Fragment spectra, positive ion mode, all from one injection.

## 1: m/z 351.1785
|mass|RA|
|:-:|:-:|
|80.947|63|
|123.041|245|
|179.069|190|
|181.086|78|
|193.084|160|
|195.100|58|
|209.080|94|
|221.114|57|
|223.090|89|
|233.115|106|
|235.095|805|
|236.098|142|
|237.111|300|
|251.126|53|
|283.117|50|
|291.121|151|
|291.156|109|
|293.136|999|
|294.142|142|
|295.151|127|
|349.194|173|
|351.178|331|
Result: Likely formula C17H28O6 ([M+Na]+, ion C17H28NaO6+). Estimated probability 0.83. Retention time: 11.6 min.
Peak assignments: 351.178 C17H28NaO6+ precursor; 295.151 C14H24NaO5+ (C3H4O lost); 293.136 C14H22NaO5+ (C3H6O lost); 291.156 C15H24NaO4+ (C2H4O2 lost); 291.121 C14H20NaO5+ (C3H8O lost); 283.117 C12H20NaO6+ (C5H8 lost); 251.126 C12H20NaO4+; 237.111 C11H18NaO4+; 235.095 C11H16NaO4+; 233.115 C12H18NaO3+; 221.114 C11H18NaO3+; 195.100 C9H16NaO3+; 193.084 C9H14NaO3+; 179.069 C8H12NaO3+; 123.041 C5H8NaO2+

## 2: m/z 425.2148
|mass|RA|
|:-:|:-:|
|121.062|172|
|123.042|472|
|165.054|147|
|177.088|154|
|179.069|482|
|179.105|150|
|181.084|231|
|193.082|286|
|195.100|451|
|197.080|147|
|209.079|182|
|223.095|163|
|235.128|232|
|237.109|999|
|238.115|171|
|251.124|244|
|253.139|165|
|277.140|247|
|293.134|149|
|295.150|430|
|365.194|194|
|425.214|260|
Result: Likely formula C20H34O8 ([M+Na]+, ion C20H34NaO8+). Estimated probability 0.90. Retention time: 11.8 min.
Peak assignments: 425.214 C20H34NaO8+ precursor; 365.194 C18H30NaO6+ (C2H4O2 lost); 293.134 C14H22NaO5+; 277.140 C14H22NaO4+; 237.109 C11H18NaO4+; 223.095 C10H16NaO4+; 209.079 C9H14NaO4+; 197.080 C8H14NaO4+; 195.100 C9H16NaO3+; 181.084 C8H14NaO3+; 179.105 C9H16NaO2+; 179.069 C8H12NaO3+; 177.088 C9H14NaO2+; 123.042 C5H8NaO2+; 121.062 C6H10NaO+

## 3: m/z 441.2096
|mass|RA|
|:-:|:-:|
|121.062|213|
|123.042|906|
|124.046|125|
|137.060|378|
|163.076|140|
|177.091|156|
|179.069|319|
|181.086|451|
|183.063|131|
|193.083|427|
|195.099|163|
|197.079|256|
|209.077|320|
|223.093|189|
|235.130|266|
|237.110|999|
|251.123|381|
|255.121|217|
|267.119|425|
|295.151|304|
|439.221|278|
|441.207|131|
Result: Likely formula C20H34O9 ([M+Na]+, ion C20H34NaO9+). A better scan would help confirm this. Estimated probability 0.81. Retention time: 11.9 min.
Peak assignments: 441.207 C20H34NaO9+ precursor; 295.151 C14H24NaO5+; 267.119 C12H20NaO5+; 255.121 C11H20NaO5+; 237.110 C11H18NaO4+; 235.130 C12H20NaO3+; 223.093 C10H16NaO4+; 209.077 C9H14NaO4+; 197.079 C8H14NaO4+; 195.099 C9H16NaO3+; 193.083 C9H14NaO3+; 183.063 C7H12NaO4+; 179.069 C8H12NaO3+; 163.076 C10H11O2+; 123.042 C5H8NaO2+; 121.062 C6H10NaO+

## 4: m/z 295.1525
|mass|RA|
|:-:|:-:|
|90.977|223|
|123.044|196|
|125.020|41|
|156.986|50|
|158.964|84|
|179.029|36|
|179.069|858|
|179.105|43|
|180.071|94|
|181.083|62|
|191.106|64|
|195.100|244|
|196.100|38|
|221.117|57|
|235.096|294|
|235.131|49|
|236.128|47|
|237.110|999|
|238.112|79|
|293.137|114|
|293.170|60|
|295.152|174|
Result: Tentative composition C14H24NaO5+. Estimated probability 0.80. Retention time: 12.1 min.
Peak assignments: 295.152 C14H24NaO5+ precursor; 237.110 C11H18NaO4+ (C3H6O lost); 235.131 C12H20NaO3+ (C2H4O2 lost); 235.096 C11H16NaO4+ (C3H8O lost); 195.100 C9H16NaO3+; 181.083 C8H14NaO3+; 179.105 C9H16NaO2+; 179.069 C8H12NaO3+
Possible structures for C14H24O5 [M+Na]+ (probability): 1,2-bis[(4S)-2,2-dimethyl-1,3-dioxolan-4-yl]but-3-en-2-ol, C=CC(O)(CC1COC(C)(C)O1)C1COC(C)(C)O1, p=16%; not listed, p=84%

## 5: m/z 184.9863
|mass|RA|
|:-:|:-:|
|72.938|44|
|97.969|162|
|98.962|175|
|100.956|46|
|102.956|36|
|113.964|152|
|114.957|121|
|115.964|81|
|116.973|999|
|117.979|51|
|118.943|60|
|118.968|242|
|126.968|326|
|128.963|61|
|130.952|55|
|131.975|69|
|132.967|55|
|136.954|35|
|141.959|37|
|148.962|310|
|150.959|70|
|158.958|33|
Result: Reads as inorganic or metal-containing ion. Estimated probability 0.80. Retention time: 12.2 min.

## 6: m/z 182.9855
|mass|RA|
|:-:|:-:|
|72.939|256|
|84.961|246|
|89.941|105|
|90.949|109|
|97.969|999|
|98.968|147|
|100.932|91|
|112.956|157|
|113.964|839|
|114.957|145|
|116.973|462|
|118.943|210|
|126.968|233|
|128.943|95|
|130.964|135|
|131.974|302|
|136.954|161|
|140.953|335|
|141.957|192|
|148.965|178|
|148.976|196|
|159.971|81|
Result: Reads as inorganic or metal-containing ion. Estimated probability 0.80. Retention time: 12.3 min.

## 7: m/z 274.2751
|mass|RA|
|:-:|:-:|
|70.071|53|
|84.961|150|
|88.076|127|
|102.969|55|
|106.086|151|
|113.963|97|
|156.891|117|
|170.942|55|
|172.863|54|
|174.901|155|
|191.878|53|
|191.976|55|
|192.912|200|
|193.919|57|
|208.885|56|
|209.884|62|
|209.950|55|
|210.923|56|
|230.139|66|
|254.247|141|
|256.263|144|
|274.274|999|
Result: Tentative composition C16H36NO2+. Retention time: 12.2 min.

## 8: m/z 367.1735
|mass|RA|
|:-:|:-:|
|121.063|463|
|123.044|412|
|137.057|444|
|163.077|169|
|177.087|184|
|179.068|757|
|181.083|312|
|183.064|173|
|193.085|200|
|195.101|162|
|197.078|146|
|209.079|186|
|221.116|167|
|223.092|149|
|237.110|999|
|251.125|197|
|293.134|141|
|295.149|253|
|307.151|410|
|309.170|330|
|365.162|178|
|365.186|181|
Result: Likely formula C17H28O7 ([M+Na]+, ion C17H28NaO7+). A better scan would help confirm this. Estimated probability 0.79. Retention time: 12.0 min.
Peak assignments: 307.151 C15H24NaO5+ (C2H4O2 lost); 251.125 C12H20NaO4+; 237.110 C11H18NaO4+; 221.116 C11H18NaO3+; 209.079 C9H14NaO4+; 197.078 C8H14NaO4+; 181.083 C8H14NaO3+; 179.068 C8H12NaO3+; 163.077 C10H11O2+; 137.057 C6H10NaO2+; 121.063 C6H10NaO+

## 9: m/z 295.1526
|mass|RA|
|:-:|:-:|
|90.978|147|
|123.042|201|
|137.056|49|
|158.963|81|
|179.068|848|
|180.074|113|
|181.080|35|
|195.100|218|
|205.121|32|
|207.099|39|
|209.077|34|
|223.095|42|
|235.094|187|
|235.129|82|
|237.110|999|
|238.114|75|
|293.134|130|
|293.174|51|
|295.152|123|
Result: Tentative composition C14H24NaO5+. Estimated probability 0.80. Retention time: 11.6 min.
Peak assignments: 295.152 C14H24NaO5+ precursor; 237.110 C11H18NaO4+ (C3H6O lost); 235.094 C11H16NaO4+ (C3H8O lost); 223.095 C10H16NaO4+ (C4H8O lost); 195.100 C9H16NaO3+; 179.068 C8H12NaO3+; 123.042 C5H8NaO2+; 90.978 C3NaO2+
Possible structures for C14H24O5 [M+Na]+ (probability): 1,2-bis[(4S)-2,2-dimethyl-1,3-dioxolan-4-yl]but-3-en-2-ol, C=CC(O)(CC1COC(C)(C)O1)C1COC(C)(C)O1, p=16%; not listed, p=84%

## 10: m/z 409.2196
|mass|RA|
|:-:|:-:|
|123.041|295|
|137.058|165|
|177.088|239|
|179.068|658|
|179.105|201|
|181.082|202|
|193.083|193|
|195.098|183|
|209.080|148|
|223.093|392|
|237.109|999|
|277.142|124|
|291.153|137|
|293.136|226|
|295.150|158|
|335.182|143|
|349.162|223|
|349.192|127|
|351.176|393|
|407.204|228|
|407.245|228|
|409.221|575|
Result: Tentative composition C23H29N4O3+. A better scan would help confirm this. Retention time: 11.3 min.

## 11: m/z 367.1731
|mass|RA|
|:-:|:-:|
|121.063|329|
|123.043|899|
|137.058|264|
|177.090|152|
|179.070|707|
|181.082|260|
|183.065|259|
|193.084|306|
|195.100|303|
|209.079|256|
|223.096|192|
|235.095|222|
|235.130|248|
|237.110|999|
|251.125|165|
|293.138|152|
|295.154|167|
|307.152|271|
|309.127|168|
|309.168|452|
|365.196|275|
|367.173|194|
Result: Tentative composition C19H23N6S+. A better scan would help confirm this. Some main peaks are unassigned, so the spectrum may be mixed. Retention time: 11.4 min.

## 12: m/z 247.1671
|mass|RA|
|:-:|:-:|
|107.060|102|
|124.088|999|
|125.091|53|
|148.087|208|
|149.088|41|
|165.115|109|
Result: Tentative composition C12H19N6+. Estimated probability 0.74. Retention time: 11.4 min.
Peak assignments: 165.115 C8H13N4+ (C4H6N2 lost); 148.087 C8H10N3+ (C4H9N3 lost); 124.088 C6H10N3+; 107.060 C6H7N2+

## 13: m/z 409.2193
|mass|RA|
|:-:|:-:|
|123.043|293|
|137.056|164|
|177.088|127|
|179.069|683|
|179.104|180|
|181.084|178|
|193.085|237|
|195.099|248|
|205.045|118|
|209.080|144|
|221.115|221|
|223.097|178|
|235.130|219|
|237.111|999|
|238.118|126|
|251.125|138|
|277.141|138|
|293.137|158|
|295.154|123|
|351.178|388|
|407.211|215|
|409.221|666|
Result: Tentative composition C20H34NaO7+. A better scan would help confirm this. Estimated probability 0.73. Retention time: 11.9 min.
Peak assignments: 409.221 C20H34NaO7+ precursor; 293.137 C14H22NaO5+; 277.141 C14H22NaO4+; 251.125 C12H20NaO4+; 237.111 C11H18NaO4+; 235.130 C12H20NaO3+; 221.115 C11H18NaO3+; 195.099 C9H16NaO3+; 181.084 C8H14NaO3+; 179.104 C9H16NaO2+; 179.069 C8H12NaO3+; 177.088 C9H14NaO2+; 123.043 C5H8NaO2+

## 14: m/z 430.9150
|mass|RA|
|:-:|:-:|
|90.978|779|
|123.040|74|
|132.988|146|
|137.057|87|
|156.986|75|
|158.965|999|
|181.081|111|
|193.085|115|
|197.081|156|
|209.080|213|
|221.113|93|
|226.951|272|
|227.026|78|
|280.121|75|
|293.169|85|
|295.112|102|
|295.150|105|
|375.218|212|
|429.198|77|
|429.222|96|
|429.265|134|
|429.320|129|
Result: Reads as salt cluster ion (C6H6O12Na7+). A better scan would help confirm this. Estimated probability 0.81. Retention time: 12.0 min.

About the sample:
Sample origin: Ceratotherium simum simum
Instrument: maXis
Study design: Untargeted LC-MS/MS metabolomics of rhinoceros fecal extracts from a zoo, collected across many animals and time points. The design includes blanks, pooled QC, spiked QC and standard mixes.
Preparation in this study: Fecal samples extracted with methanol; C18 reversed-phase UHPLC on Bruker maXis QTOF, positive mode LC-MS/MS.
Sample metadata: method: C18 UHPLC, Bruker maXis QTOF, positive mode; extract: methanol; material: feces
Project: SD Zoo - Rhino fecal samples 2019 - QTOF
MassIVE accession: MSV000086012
